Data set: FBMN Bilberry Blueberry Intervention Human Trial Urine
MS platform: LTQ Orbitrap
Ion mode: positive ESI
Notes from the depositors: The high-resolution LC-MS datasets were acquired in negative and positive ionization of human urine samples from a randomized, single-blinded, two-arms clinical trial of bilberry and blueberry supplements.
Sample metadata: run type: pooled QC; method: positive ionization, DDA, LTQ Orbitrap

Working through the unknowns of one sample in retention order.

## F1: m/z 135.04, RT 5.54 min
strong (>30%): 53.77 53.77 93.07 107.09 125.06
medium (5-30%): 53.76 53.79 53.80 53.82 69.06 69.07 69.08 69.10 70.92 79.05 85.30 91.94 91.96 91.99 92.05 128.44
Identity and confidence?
Tentative composition C8H7O2+. This scan alone may not settle the call.

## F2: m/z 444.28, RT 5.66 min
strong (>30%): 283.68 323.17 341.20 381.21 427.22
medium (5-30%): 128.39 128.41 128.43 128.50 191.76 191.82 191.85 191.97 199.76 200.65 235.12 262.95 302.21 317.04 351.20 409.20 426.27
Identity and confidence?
Tentative composition C20H38N5O6+. This scan alone may not settle the call.

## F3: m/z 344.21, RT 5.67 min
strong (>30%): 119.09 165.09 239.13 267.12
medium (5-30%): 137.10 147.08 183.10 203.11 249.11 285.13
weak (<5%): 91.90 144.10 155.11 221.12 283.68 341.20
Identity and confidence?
Composition C17H30NO6+; not identified further. This scan alone may not settle the call.
